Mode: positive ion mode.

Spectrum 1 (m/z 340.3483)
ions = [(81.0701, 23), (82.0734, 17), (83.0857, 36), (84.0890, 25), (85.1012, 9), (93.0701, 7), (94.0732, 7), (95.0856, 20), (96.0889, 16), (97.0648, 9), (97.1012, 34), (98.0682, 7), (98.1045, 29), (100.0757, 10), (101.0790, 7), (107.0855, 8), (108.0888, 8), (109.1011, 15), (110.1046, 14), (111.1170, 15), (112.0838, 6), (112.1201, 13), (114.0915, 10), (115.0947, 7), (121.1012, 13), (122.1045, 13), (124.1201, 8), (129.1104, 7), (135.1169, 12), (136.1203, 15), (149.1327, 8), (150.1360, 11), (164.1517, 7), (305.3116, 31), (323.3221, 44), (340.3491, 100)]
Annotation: Tentative composition C22H44NO+. The selected precursor is its M+2 isotope peak. tR 12.5 min.

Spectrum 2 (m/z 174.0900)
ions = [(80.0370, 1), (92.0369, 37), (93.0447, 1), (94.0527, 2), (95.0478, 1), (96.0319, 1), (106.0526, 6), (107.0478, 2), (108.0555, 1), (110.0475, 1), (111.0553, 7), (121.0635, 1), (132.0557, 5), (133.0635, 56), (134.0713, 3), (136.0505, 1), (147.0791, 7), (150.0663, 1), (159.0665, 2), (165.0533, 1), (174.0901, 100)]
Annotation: Losses from the precursor: HCN to 147.0791. Fragments with one fitting formula: 132.0557 C7H6N3+. tR 12.5 min.

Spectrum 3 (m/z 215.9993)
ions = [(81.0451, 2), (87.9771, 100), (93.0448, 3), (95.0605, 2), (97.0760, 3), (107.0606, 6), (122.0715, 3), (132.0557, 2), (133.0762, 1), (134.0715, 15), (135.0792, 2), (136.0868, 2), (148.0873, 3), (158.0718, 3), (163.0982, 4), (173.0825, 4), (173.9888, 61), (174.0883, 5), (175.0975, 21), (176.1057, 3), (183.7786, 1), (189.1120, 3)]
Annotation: Losses from the precursor: C2H2O to 173.9888. tR 12.6 min.

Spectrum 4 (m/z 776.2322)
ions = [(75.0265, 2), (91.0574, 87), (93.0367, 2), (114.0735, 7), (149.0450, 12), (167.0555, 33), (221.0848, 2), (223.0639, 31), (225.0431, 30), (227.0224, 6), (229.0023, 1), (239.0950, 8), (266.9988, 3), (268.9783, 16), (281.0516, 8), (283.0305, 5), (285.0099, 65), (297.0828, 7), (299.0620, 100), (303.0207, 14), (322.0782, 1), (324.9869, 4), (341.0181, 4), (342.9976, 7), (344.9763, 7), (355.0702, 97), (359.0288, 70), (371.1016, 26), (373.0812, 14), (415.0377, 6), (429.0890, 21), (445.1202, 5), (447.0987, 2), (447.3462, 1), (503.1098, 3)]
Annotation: Reads as siloxane background ion. tR 12.6 min.

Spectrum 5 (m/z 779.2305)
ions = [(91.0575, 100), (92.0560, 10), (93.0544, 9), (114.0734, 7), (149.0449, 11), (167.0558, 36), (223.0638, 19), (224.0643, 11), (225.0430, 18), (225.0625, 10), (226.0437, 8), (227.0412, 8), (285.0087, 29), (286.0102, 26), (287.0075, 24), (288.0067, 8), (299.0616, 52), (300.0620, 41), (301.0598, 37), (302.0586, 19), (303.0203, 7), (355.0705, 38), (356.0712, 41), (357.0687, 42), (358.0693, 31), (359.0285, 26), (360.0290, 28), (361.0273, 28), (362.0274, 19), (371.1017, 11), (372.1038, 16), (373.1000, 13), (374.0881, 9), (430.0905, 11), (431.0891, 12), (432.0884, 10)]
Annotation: Fragments with one fitting formula: 149.0449 C5H9O5+, 93.0544 C3H9O3+. tR 12.6 min.

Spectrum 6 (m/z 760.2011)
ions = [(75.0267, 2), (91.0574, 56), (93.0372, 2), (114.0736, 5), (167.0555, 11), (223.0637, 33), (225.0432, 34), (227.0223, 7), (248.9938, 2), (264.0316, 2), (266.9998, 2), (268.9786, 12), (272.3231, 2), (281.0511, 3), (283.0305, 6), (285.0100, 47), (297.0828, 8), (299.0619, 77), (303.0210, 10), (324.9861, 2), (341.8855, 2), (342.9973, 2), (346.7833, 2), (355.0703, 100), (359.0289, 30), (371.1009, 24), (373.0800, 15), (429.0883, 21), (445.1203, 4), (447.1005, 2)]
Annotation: Reads as siloxane background ion. tR 12.7 min.

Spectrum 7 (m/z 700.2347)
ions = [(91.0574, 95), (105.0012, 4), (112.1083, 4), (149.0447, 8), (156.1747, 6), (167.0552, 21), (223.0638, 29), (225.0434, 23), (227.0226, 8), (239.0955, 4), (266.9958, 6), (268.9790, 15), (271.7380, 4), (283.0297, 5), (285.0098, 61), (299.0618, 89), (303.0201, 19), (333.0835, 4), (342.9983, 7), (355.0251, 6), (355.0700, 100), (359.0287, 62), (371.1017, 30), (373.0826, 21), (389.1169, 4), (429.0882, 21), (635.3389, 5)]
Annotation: Reads as siloxane background ion. tR 12.8 min.

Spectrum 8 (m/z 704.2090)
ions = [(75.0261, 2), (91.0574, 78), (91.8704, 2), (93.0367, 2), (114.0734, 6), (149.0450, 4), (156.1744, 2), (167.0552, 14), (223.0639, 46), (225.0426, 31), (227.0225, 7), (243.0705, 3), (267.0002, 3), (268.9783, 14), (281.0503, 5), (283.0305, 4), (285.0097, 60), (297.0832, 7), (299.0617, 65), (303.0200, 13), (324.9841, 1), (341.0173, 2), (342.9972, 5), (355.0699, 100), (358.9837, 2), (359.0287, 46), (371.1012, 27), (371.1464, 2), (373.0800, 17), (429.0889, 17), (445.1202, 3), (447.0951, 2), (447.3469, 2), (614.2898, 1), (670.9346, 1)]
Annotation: Reads as siloxane background ion. tR 12.8 min.

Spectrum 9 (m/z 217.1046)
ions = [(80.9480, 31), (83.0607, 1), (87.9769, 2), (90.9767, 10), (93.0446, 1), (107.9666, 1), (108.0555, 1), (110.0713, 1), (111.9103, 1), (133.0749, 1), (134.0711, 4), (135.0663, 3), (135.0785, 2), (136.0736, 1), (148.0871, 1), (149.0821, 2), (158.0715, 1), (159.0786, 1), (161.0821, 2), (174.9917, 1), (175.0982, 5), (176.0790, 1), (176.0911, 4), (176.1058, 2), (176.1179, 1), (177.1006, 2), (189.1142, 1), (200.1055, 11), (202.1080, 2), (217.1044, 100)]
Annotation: Fragments with one fitting formula: 149.0821 C7H9N4+, 135.0663 C6H7N4+, 134.0711 C7H8N3+. tR 12.9 min.

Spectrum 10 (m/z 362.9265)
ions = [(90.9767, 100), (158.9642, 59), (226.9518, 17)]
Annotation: Reads as salt cluster ion (C5H5O10Na6+). tR 12.9 min.

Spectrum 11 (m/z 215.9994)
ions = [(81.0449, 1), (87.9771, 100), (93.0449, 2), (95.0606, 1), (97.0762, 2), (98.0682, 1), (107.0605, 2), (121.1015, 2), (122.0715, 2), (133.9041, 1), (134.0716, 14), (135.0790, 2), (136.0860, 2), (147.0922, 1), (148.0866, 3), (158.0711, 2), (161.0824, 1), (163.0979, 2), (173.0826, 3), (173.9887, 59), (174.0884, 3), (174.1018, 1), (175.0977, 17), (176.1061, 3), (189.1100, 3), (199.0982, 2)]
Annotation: Reads as inorganic or metal-containing ion. A better scan would help confirm this. tR 13.0 min.

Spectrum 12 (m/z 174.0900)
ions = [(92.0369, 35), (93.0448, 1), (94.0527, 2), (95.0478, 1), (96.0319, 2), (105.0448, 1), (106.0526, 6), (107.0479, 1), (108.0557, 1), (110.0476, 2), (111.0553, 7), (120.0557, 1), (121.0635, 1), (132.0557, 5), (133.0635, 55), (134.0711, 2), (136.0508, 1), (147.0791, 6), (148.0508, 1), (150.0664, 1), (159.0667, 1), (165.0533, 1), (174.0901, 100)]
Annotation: Losses from the precursor: HCN to 147.0791. Fragments with one fitting formula: 132.0557 C7H6N3+. tR 13.0 min.

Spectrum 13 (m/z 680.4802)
ions = [(224.9156, 1), (294.9036, 2), (327.0781, 14, "C18H16O4P+"), (383.1405, 27, "C22H24O4P+"), (439.2033, 56, "C26H32O4P+"), (466.3112, 2), (495.2660, 100, "C30H40O4P+"), (551.3286, 50, "C34H48O4P+"), (607.3913, 50, "C38H56O4P+ loss of C4H11N"), (663.4550, 28, "C42H64O4P+ loss of NH3")]
Annotation: Likely Tris(2,4-di-tert-butylphenyl)phosphate, CC(C)(C)c1ccc(OP(=O)(Oc2ccc(C(C)(C)C)cc2C(C)(C)C)Oc2ccc(C(C)(C)C)cc2C(C)(C)C)c(C(C)(C)C)c1 (C42H63O4P, [M+NH4]+). Class: Organic phosphoric acids and derivatives. tR 13.0 min.
Structure candidates for C42H63O4P [M+NH4]+, most likely first: Tris(2,4-di-tert-butylphenyl)phosphate, CC(C)(C)c1ccc(OP(=O)(Oc2ccc(C(C)(C)C)cc2C(C)(C)C)Oc2ccc(C(C)(C)C)cc2C(C)(C)C)c(C(C)(C)C)c1 (84%) | other (16%)

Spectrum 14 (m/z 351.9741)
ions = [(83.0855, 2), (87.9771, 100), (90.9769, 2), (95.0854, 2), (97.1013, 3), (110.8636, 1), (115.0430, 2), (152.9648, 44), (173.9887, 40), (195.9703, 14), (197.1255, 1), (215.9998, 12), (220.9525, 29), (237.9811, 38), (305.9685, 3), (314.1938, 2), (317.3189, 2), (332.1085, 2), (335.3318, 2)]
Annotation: Reads as inorganic or metal-containing ion. tR 13.1 min.

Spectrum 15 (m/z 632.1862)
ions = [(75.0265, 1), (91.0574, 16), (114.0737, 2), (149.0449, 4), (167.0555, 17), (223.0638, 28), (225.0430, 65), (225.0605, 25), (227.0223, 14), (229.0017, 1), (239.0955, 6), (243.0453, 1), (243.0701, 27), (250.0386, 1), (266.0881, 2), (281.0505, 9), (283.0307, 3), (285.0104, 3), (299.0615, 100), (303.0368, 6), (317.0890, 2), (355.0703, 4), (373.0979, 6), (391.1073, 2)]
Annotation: Reads as siloxane background ion. tR 13.1 min.

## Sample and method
Source given for the study: environmental samples
Instrument: Q Exactive
Sample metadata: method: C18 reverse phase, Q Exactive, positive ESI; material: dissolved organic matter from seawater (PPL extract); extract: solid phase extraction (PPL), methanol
Project: Lab ETNP 2017 and 2018
